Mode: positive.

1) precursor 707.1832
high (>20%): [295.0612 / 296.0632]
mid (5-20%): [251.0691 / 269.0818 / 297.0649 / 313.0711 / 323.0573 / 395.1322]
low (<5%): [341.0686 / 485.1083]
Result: Likely formula C32H34O18 ([M+H]+, ion C32H35O18+). tR 143 s.
Candidates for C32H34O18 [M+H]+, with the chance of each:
- O=C(OC1CC(O)(C(=O)O)CC(O)C1O)C1=Cc2cc(O)c(O)cc2C(c2ccc(O)c(O)c2)C1C(=O)OC1CC(O)(C(=O)O)CC(O)C1O: 0.50
- O=C(C=Cc1cc(O)c2c(c1)C(c1ccc(O)c(O)c1)C(C(=O)OC1CC(O)(C(=O)O)CC(O)C1O)O2)OC1CC(O)(C(=O)O)CC(O)C1O: 0.04
- O=C(C=Cc1ccc(O)c2c1C(C(=O)OC1CC(O)(C(=O)O)CC(O)C1O)C(c1ccc(O)c(O)c1)O2)OC1CC(O)(C(=O)O)CC(O)C1O: 0.04
- O=C(C=Cc1cc(O)c2c(c1)C(C(=O)OC1CC(O)(C(=O)O)CC(O)C1O)C(c1ccc(O)c(O)c1)O2)OC1CC(O)(C(=O)O)CC(O)C1O: 0.03
- not listed: 0.39
Peak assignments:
- 269.0818 = C16H13O4+
- 295.0612 = C17H11O5+
- 313.0711 = C17H13O6+
- 323.0573 = C18H11O6+
- 341.0686 = C18H13O7+
- 485.1083 = C24H21O11+

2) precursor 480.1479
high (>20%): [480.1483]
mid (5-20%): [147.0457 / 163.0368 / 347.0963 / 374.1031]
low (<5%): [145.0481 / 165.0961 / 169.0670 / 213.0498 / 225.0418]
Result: [M+Na]+ of C20H27NO11; probably amygdalin, N#CC(OC1OC(COC2OC(CO)C(O)C(O)C2O)C(O)C(O)C1O)c1ccccc1 or a near isomer. This scan alone may not settle the call. tR 138 s.
Candidates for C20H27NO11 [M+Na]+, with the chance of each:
- amygdalin, N#CC(OC1OC(COC2OC(CO)C(O)C(O)C2O)C(O)C(O)C1O)c1ccccc1: 0.10
- not listed: 0.90
Peak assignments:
- 145.0481 = C4H10NaO4+
- 147.0457 = C9H7O2+
- 163.0368 = C7H8NaO3+
- 225.0418 = C10H9O6+
- 347.0963 = C12H20NaO10+
- 374.1031 = C19H18O8+•
- 480.1483 = precursor

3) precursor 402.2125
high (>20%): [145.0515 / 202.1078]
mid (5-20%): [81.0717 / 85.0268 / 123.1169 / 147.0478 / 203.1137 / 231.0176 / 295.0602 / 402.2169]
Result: Likely formula C19H31NO8 ([M+H]+, ion C19H32NO8+). This scan alone may not settle the call. tR 141 s.
Candidates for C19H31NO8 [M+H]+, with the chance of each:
- CC1(C)CC(OC(=O)CCC(=O)O)CC(C)(C)N1CCOC(=O)CCC(=O)O (in silico): 0.17
- not listed: 0.83
Peak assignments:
- 123.1169 = C9H15+
- 202.1078 = C9H16NO4+
- 402.2169 = precursor

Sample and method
Source given for the study: food metagenome
Mass spectrometer: maXis
Preparation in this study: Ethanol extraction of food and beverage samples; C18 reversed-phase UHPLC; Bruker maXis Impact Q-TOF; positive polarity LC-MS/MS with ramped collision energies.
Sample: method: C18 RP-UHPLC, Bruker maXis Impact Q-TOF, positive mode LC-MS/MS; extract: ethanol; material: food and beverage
Project: Global Foodomics dataset 3500
Keywords: food
